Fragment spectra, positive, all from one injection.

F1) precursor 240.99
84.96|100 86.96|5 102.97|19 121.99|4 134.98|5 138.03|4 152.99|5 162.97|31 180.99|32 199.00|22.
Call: Likely inorganic or metal-containing ion. (p = 0.80). It comes off at 202 s.

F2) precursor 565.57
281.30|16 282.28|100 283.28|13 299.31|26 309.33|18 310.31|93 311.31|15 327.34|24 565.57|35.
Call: Likely N-[2-(hexadecanoylamino)ethyl]octadecanamide, CCCCCCCCCCCCCCCCCC(=O)NCCNC(=O)CCCCCCCCCCCCCCC or a close isomer (C36H72N2O2, [M+H]+). (p = 0.73). It comes off at 339 s.
Possible structures for C36H72N2O2 [M+H]+ (probability): 0.73 N-[2-(hexadecanoylamino)ethyl]octadecanamide, CCCCCCCCCCCCCCCCCC(=O)NCCNC(=O)CCCCCCCCCCCCCCC; 0.27 other

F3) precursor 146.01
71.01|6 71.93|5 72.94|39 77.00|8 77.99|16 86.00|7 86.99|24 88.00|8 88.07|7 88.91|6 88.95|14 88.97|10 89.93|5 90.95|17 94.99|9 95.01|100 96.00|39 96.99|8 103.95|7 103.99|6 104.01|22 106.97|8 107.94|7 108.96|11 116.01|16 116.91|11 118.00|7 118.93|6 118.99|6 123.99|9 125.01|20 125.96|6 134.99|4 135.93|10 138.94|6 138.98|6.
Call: Likely inorganic or metal-containing ion. A better scan would help confirm this. (p = 0.76). It comes off at 181 s.

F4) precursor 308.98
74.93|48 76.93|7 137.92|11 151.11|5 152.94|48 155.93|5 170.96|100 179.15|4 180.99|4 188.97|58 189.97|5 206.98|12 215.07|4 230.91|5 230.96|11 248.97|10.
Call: Likely inorganic or metal-containing ion. (p = 0.80). It comes off at 201 s.

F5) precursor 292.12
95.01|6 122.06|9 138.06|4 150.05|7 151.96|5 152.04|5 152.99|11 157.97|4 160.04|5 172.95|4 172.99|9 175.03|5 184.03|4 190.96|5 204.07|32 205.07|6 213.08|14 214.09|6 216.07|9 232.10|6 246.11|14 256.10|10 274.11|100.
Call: Ion formula probably C15H18NO5+. (p = 0.86). It comes off at 154 s.

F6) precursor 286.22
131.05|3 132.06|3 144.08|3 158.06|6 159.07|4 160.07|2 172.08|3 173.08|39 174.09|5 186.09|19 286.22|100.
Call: [M+H]+ of C19H27NO; best candidate, uncertain: 1-Methyl-2-nonylquinolin-4(1H)-one, CCCCCCCCCc1cc(=O)c2ccccc2n1C. (p = 0.63). It comes off at 232 s.
Possible structures for C19H27NO [M+H]+ (probability): 0.63 1-Methyl-2-nonylquinolin-4(1H)-one, CCCCCCCCCc1cc(=O)c2ccccc2n1C; 0.04 1,3-dimethyl-2-octylquinolin-4-one, CCCCCCCCc1c(C)c(=O)c2ccccc2n1C; 0.33 other

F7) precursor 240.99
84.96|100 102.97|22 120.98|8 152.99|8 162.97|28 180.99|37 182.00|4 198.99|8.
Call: Likely inorganic or metal-containing ion. (p = 0.80). It comes off at 155 s.

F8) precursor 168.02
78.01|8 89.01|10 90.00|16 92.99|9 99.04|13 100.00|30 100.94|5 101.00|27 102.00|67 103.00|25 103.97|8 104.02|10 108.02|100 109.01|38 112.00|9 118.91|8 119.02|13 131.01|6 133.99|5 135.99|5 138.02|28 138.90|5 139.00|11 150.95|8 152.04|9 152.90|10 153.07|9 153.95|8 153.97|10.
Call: Probably not a sample metabolite as such: calcium adduct ion, CaC5H8N2O2+. (p = 0.63). It comes off at 163 s.

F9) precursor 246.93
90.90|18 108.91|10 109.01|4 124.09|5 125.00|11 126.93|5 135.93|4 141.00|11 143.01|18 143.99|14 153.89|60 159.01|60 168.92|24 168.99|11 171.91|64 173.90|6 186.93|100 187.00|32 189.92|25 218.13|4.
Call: Likely inorganic or metal-containing ion. A better scan would help confirm this. (p = 0.61). It comes off at 217 s.

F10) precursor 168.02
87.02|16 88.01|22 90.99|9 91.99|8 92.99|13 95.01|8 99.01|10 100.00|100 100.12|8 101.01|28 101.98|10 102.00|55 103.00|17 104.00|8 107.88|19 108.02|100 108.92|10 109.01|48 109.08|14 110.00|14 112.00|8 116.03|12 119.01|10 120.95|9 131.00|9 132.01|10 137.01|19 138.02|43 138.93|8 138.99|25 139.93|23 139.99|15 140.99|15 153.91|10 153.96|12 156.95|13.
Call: Probably not a sample metabolite as such: magnesium adduct ion, MgC5H8N2OS+. (p = 0.67). It comes off at 235 s.

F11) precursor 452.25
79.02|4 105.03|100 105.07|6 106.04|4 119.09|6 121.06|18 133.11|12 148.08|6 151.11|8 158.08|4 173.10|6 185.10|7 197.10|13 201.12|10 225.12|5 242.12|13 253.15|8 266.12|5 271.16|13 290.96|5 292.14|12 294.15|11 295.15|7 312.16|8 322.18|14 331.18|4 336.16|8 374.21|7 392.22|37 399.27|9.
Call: Ion formula probably C27H34NO5+. (p = 0.56). It comes off at 220 s.
Possible structures for C27H33NO5 [M+H]+ (probability): 0.16 CC(=O)OC(CC1OC1(C)C)C(C)=CCOc1ccc(CCNC(=O)c2ccccc2)cc1; 0.84 other

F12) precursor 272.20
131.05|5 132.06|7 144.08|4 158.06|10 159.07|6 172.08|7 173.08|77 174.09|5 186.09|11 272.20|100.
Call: [M+H]+ of C18H25NO; best candidate, uncertain: 3-methyl-2-octyl-1H-quinolin-4-one, CCCCCCCCc1[nH]c2ccccc2c(=O)c1C. (p = 0.58). It comes off at 218 s.
Possible structures for C18H25NO [M+H]+ (probability): 0.58 3-methyl-2-octyl-1H-quinolin-4-one, CCCCCCCCc1[nH]c2ccccc2c(=O)c1C; 0.06 3-methyl-2-(3-methylheptyl)-1H-quinolin-4-one, CCCCC(C)CCc1[nH]c2ccccc2c(=O)c1C; 0.04 2-methyl-3-octyl-1H-quinolin-4-one, CCCCCCCCc1c(C)[nH]c2ccccc2c1=O; 0.04 1-methyl-2-octylquinolin-4-one, CCCCCCCCc1cc(=O)c2ccccc2n1C; 0.28 other

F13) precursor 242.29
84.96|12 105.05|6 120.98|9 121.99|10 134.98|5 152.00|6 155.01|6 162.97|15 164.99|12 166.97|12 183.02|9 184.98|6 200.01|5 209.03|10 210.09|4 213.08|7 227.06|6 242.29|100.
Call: Ion formula probably C16H36N+. A better scan would help confirm this. It comes off at 227 s.

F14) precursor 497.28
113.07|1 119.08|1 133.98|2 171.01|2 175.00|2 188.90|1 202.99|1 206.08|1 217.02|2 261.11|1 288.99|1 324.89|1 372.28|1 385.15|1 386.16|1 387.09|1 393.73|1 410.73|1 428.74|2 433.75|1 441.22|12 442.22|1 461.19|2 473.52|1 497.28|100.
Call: [M+Na]+ of C28H43O4P; best candidate, uncertain: bis(2,4-ditert-butylphenyl) hydrogen phosphate, CC(C)(C)c1ccc(OP(=O)(O)Oc2ccc(C(C)(C)C)cc2C(C)(C)C)c(C(C)(C)C)c1. Likely class: Organic phosphoric acids and derivatives. Another ion of the same compound would help confirm this. (p = 0.53). It comes off at 289 s.

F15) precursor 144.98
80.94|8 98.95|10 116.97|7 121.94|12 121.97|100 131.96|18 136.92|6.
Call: Probably not a sample metabolite as such: iron adduct ion, FeC3H7NO2+. A better scan would help confirm this. (p = 0.90). It comes off at 336 s.

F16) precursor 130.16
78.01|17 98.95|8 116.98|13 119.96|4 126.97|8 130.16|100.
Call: Ion formula probably C8H20N+. It comes off at 375 s.

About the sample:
Mass spectrometer: Maxis II HD Bruker q-TOF
Study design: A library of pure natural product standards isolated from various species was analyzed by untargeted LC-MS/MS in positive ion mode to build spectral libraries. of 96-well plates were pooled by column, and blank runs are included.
This injection: run type: standard
Data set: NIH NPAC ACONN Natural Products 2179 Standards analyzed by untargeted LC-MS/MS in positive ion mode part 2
